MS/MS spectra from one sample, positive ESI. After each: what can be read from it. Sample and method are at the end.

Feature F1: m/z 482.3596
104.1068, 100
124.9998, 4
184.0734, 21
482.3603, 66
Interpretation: Probably LPC O-16:0, C24H52NO6P, as [M+H]+. Confidence 0.84. tR 491 s.
Peak assignments: 104.1068 = C5H14NO+; 124.9998 = C2H6O4P+; 184.0734 = C5H15NO4P+; 482.3603 = C24H53NO6P+ (precursor)

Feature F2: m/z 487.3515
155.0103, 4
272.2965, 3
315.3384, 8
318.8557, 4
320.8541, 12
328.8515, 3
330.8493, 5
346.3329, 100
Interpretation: Formula candidates: C29H47N2O4+ 0.08. Losses from the precursor: C2H8NO4P to 346.3329. tR 486 s.

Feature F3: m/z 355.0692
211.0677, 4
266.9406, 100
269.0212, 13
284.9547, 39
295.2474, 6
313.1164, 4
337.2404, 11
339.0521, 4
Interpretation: Likely siloxane background ion. A better scan would help confirm this. Confidence 0.93. tR 479 s.

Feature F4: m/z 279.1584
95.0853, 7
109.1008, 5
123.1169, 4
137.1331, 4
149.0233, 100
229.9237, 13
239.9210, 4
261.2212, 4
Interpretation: [M+H]+ of C16H22O4; a weak lead is Dibutyl phthalate, CCCCOC(=O)c1ccccc1C(=O)OCCCC or something close to it. Class: Benzene and substituted derivatives. Confidence 0.50. tR 478 s.
Peak assignments: 95.0853 = C7H11+; 109.1008 = C8H13+; 149.0233 = C8H5O3+
Chance of each structure for C16H22O4 [M+H]+: 50% Dibutyl phthalate, CCCCOC(=O)c1ccccc1C(=O)OCCCC; 7% Diisobutyl phthalate, CC(C)COC(=O)c1ccccc1C(=O)OCC(C)C; 5% MEHP, CCCCC(CC)COC(=O)c1ccccc1C(=O)O; 38% not listed

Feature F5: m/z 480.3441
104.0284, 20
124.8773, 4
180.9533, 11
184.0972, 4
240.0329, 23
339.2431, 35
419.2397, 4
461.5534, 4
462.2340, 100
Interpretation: Tentative composition C24H51NO6P+. A better scan would help confirm this. Some main peaks are unassigned, so the spectrum may be mixed. tR 489 s.

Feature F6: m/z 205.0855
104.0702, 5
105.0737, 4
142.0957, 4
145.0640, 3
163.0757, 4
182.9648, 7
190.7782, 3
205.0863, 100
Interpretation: Tentative composition C12H13O3+. tR 485 s.

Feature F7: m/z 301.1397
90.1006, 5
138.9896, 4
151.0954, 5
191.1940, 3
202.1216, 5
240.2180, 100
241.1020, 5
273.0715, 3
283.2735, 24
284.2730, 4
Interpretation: Tentative composition C16H22NaO4+. Another ion of the same compound would help confirm this. Some main peaks are unassigned, so the spectrum may be mixed. tR 487 s.

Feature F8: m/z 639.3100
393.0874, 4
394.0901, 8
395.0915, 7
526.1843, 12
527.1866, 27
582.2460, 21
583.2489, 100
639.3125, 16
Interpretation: Losses from the precursor: C4H8 to 583.2489. tR 481 s.

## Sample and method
Acquired on: LTQ Velos ETD
Run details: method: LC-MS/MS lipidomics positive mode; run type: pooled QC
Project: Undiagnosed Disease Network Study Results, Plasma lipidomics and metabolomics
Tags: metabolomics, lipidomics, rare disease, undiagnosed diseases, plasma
